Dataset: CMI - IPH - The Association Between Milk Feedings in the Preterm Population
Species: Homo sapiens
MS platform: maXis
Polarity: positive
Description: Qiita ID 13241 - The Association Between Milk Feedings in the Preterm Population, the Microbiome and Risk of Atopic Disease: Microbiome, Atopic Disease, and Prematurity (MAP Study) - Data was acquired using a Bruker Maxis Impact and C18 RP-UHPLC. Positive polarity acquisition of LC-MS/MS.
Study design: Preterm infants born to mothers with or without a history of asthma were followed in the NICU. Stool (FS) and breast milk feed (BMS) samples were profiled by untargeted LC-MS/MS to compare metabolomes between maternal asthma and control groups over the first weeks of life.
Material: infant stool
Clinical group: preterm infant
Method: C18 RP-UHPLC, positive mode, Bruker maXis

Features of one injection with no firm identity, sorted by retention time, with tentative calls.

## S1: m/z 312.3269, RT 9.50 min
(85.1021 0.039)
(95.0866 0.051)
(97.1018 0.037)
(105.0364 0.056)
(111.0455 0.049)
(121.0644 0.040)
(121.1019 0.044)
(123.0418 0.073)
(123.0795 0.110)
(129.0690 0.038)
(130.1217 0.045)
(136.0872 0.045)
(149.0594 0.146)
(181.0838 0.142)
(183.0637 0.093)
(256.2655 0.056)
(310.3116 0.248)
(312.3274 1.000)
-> Ion C20H42NO+, likely [M+H]+ of C20H41NO; structure open.

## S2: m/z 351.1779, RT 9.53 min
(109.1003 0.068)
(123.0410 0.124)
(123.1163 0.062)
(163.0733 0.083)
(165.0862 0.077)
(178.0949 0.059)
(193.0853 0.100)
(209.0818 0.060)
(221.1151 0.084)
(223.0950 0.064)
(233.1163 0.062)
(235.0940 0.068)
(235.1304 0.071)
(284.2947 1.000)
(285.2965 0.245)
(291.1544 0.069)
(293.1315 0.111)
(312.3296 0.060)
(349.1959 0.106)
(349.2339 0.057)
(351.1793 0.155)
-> Tentative composition C17H28NaO6+. The call may need more than this one scan. Some main peaks are unassigned, so the spectrum may be mixed.

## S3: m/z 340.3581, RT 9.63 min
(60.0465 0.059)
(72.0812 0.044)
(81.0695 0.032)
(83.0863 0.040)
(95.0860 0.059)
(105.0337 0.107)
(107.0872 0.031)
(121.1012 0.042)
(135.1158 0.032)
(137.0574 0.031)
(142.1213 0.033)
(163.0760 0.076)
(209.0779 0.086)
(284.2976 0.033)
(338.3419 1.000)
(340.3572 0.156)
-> Ion formula C22H46NO+; adduct and structure open.

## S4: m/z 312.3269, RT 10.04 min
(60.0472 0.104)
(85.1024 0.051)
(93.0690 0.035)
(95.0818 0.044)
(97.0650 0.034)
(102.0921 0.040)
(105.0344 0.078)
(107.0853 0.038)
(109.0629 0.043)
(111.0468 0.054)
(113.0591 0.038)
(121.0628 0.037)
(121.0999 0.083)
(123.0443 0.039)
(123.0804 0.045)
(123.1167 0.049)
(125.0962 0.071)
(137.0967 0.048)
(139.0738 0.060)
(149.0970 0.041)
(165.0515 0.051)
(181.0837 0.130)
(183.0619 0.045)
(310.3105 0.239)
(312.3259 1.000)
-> Tentative composition C20H42NO+.

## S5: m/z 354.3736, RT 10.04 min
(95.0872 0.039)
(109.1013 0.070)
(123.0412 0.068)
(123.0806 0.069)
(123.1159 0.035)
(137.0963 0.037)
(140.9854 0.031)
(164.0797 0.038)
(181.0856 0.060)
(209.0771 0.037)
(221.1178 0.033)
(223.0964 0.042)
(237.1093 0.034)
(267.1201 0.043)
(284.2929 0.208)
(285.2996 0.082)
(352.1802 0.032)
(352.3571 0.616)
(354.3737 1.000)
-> Tentative composition C23H48NO+.

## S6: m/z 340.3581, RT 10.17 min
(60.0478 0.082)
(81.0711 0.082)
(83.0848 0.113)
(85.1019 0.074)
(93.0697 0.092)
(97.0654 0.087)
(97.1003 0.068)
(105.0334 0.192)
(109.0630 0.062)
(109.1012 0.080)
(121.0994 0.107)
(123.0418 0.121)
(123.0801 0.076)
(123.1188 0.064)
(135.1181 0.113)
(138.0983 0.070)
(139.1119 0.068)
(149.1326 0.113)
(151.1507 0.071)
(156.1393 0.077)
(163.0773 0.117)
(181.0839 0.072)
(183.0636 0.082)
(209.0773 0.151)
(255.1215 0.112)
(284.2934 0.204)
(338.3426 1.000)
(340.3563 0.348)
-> Ion formula C22H46NO+; adduct and structure open. A better scan would help confirm this.

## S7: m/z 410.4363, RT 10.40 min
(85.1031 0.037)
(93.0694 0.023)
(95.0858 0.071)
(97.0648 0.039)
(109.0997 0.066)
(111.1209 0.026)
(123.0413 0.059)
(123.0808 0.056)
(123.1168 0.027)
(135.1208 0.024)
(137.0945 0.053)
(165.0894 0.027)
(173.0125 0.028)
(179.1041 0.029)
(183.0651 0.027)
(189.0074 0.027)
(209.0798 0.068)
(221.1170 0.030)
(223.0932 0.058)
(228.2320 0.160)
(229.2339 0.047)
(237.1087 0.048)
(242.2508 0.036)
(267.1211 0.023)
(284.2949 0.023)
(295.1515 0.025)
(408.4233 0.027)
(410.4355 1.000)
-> Fragments with one fitting formula: 123.1168 C9H15+, 123.0808 C8H11O+, 95.0858 C7H11+, 93.0694 C7H9+.

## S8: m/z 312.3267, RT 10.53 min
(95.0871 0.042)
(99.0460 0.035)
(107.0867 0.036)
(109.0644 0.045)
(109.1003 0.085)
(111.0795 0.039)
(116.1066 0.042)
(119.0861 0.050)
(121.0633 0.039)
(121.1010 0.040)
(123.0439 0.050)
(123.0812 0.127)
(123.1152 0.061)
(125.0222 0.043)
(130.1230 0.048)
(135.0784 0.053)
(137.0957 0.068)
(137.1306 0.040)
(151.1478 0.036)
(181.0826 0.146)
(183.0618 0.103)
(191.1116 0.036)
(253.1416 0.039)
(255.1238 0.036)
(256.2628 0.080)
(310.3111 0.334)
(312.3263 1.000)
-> Ion C20H42NO+, likely [M+H]+ of C20H41NO; structure open.

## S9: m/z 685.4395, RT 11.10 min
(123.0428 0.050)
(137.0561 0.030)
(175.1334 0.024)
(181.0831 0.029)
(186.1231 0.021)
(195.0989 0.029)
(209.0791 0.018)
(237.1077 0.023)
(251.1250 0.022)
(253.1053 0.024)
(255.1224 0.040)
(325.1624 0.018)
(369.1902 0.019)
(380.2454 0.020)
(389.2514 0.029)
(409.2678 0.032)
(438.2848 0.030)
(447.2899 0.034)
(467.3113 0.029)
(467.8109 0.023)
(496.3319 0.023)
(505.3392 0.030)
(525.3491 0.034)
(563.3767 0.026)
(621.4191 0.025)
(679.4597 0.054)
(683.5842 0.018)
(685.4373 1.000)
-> Tentative composition C42H63NaO4P+. This ion alone may not settle the call.

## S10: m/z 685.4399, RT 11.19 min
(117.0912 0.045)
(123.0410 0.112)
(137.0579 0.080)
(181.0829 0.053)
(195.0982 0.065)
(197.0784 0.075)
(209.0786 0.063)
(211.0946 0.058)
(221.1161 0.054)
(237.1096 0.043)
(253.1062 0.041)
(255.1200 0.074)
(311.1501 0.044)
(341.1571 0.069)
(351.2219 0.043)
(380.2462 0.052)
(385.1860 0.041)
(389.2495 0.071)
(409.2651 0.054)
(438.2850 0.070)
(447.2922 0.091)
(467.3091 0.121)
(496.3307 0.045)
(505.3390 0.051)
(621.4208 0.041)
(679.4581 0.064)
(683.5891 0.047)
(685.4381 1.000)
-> Tentative composition C42H63NaO4P+. This ion alone may not settle the call.

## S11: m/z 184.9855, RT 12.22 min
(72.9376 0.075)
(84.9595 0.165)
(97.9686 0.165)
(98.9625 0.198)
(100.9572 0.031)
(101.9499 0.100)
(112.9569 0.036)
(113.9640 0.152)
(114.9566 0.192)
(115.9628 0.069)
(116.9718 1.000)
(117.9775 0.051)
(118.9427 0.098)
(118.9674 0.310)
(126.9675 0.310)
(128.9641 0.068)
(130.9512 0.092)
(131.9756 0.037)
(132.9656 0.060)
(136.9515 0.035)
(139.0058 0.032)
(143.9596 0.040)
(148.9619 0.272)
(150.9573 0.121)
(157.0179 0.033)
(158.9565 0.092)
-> Likely inorganic or metal-containing ion. Confidence 0.80.
